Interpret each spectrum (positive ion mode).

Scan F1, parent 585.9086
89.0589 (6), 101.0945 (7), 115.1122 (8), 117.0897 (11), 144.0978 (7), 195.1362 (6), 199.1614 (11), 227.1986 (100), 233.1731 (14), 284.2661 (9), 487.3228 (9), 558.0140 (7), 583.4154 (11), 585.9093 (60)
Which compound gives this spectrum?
By mass alone: 115.1122 C7H15O+, 89.0589 C4H9O2+. No formula scored well. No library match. Observed at 515 s.

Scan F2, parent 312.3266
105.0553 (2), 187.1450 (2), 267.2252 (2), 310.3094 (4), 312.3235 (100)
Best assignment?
Tentative composition C20H42NO+. Observed at 497 s.

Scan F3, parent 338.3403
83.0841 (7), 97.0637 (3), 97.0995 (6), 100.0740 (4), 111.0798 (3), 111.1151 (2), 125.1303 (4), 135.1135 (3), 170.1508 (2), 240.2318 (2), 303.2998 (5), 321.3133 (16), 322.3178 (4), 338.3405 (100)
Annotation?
The ion is C22H44NO+. A better scan would help confirm this. Observed at 503 s.

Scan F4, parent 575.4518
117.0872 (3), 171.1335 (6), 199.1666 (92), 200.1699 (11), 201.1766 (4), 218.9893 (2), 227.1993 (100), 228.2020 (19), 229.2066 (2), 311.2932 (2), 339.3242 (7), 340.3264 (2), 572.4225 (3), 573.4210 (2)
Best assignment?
Tentative composition C32H63O8+. A better scan would help confirm this. Much of the strong signal is not assigned to this ion. Observed at 521 s.

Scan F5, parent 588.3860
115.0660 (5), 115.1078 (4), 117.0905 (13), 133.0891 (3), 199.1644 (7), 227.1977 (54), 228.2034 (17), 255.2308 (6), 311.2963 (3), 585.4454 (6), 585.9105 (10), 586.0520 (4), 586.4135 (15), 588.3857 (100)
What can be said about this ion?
Tentative composition C34H54NO7+. A better scan would help confirm this. Observed at 514 s.

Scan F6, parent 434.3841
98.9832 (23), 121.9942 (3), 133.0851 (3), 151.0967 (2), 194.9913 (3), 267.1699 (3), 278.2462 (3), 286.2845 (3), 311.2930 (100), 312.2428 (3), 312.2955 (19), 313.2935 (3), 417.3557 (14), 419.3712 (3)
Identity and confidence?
The ion is C24H52NO5+. Much of the strong signal is not assigned to this ion. Observed at 492 s.

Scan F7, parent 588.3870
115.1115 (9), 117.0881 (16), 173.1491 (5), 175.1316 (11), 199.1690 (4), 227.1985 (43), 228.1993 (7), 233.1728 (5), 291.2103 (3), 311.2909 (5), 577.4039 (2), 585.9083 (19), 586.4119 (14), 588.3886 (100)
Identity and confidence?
Tentative composition C34H54NO7+. A better scan would help confirm this. Observed at 514 s.

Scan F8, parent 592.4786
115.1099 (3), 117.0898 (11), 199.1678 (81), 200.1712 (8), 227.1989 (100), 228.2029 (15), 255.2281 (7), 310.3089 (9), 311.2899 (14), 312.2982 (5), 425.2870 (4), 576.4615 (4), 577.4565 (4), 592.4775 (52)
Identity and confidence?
Tentative composition C32H66NO8+. Another ion of the same compound would help confirm this. Observed at 521 s.
Annotated peaks: m/z 592.4775 C32H66NO8+ precursor; m/z 310.3089 C20H40NO+; m/z 227.1989 C14H27O2+; m/z 199.1678 C12H23O2+

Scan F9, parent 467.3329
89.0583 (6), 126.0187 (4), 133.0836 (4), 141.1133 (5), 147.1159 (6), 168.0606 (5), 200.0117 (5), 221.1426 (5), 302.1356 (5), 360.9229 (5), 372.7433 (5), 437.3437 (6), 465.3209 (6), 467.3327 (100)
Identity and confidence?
Tentative composition C25H48NaO6+. Another ion of the same compound would help confirm this. Observed at 509 s.

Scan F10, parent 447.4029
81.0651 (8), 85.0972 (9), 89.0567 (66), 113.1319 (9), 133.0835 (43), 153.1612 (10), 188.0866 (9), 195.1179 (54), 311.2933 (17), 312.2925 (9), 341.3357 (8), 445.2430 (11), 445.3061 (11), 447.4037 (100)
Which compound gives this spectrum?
Tentative composition C26H55O5+. A better scan would help confirm this. Much of the strong signal is not assigned to this ion. Observed at 512 s.

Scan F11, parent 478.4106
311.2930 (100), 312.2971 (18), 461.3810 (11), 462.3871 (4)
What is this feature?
The ion is C26H56NO6+. Much of the strong signal is not assigned to this ion. Observed at 489 s.

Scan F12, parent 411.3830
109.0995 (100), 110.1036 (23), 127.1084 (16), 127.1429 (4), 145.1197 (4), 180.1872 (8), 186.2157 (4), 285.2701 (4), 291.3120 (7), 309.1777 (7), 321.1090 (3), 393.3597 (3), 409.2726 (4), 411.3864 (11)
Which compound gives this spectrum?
The ion is C26H51O3+. A better scan would help confirm this. Much of the strong signal is not assigned to this ion. Observed at 503 s.

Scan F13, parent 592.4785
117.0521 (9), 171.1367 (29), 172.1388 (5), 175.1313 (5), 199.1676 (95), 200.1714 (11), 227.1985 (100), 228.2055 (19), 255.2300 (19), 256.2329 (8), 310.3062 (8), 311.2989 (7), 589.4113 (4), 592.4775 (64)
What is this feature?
Tentative composition C32H66NO8+. Another ion of the same compound would help confirm this. Observed at 522 s.
Annotated peaks: m/z 592.4775 C32H66NO8+ precursor; m/z 255.2300 C16H31O2+; m/z 199.1676 C12H23O2+; m/z 171.1367 C10H19O2+

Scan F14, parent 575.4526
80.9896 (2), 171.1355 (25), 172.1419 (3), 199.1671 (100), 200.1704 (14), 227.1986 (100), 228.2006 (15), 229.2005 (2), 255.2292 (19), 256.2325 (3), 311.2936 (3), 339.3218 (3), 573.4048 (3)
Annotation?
Tentative composition C32H63O8+. A better scan would help confirm this. Much of the strong signal is not assigned to this ion. Observed at 522 s.

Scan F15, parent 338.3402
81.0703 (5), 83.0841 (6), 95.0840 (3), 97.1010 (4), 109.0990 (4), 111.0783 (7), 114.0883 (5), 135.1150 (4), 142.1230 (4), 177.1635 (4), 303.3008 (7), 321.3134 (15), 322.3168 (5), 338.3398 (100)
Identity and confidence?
Tentatively the lipid FA 22:1 amide (C22H43NO, [M+H]+). Observed at 504 s.

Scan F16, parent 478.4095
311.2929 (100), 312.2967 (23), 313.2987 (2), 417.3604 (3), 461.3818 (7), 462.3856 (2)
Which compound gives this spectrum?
The ion is C26H56NO6+. Much of the strong signal is not assigned to this ion. Observed at 491 s.

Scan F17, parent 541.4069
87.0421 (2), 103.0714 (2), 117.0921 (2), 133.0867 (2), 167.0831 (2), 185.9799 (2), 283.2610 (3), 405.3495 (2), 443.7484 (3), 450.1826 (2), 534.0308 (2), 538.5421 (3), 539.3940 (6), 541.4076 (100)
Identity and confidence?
Tentative composition C29H58NaO7+. Another ion of the same compound would help confirm this. Observed at 514 s.

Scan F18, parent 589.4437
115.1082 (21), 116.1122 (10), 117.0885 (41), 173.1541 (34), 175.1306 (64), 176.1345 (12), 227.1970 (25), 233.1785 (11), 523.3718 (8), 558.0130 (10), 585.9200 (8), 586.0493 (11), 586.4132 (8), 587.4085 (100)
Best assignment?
Tentative composition C36H61O6+. A better scan would help confirm this. Much of the strong signal is not assigned to this ion. Observed at 516 s.

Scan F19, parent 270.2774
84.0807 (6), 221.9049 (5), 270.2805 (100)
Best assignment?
The ion is C17H36NO+. A better scan would help confirm this. Observed at 494 s.
Annotated peaks: m/z 270.2805 C17H36NO+ precursor; m/z 84.0807 C5H10N+

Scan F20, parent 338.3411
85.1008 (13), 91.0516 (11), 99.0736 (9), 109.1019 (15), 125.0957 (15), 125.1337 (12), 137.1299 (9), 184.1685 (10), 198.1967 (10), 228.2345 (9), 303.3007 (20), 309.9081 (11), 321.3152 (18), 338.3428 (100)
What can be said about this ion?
The ion is C22H44NO+. Observed at 501 s.

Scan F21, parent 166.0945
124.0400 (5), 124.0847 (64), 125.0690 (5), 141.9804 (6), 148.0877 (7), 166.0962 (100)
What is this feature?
Precursor loses C2H2O to 124.0847. No formula scored well. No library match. Observed at 506 s.

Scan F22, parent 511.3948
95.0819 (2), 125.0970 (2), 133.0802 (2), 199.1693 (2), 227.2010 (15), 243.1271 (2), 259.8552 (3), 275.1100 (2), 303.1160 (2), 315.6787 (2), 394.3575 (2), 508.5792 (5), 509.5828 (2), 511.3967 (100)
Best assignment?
Tentative composition C28H56NaO6+. A better scan would help confirm this. Observed at 522 s.

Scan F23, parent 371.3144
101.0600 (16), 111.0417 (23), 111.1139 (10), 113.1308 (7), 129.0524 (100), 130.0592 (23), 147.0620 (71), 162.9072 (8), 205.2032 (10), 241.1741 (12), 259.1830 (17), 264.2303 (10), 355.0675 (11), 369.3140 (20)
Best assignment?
The ion is C22H43O4+. A better scan would help confirm this. Much of the strong signal is not assigned to this ion. Observed at 501 s.

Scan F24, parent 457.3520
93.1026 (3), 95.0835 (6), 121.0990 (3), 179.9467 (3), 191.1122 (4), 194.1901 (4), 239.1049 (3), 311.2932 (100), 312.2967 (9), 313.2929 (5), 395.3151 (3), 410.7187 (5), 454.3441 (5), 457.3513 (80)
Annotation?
Tentative composition C26H49O6+. A better scan would help confirm this. Observed at 484 s.
Annotated peaks: m/z 457.3513 C26H49O6+ precursor; m/z 311.2932 C20H39O2+

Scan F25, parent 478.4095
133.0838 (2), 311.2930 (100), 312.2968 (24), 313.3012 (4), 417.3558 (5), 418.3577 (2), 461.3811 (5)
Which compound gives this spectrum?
The ion is C26H56NO6+. Much of the strong signal is not assigned to this ion. Observed at 492 s.

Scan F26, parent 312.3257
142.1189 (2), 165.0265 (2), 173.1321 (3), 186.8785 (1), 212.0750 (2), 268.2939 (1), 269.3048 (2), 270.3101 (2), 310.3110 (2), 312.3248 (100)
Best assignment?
Tentative composition C20H42NO+. Observed at 497 s.

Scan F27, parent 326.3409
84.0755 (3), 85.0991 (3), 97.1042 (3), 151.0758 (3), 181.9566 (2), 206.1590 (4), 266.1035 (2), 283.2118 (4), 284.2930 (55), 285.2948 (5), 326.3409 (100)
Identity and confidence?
The ion is C21H44NO+. A better scan would help confirm this. Observed at 507 s.
Candidates for C21H43NO [M+H]+, with the chance of each: 0.13 N-propyloctadecanamide, CCCCCCCCCCCCCCCCCC(=O)NCCC; 0.87 none of these
Annotated peaks: m/z 326.3409 C21H44NO+ precursor; m/z 284.2930 C18H38NO+

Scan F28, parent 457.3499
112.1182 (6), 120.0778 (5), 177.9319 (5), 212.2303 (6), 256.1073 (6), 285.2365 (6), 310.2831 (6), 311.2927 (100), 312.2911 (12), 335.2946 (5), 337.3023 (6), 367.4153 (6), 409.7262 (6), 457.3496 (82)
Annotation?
Tentative composition C26H49O6+. A better scan would help confirm this. Observed at 485 s.
Annotated peaks: m/z 457.3496 C26H49O6+ precursor; m/z 335.2946 C22H39O2+; m/z 311.2927 C20H39O2+

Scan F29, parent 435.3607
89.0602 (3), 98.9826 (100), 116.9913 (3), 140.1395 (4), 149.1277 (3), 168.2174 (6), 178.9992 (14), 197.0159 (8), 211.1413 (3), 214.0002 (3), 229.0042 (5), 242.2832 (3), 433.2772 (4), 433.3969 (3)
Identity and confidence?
Likely formula C24H51O4P ([M+H]+, ion C24H52O4P+). Much of the strong signal is not assigned to this ion. Observed at 497 s.

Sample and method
Organism: Homo sapiens
Acquired on: maXis impact HD
Study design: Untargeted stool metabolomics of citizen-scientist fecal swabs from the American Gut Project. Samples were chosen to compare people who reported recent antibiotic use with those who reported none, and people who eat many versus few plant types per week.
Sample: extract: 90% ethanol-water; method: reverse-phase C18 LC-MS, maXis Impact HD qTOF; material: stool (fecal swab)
Project: American Gut Phase 1 - Metabolomics
Keywords: human, stool, fecal, metabolome
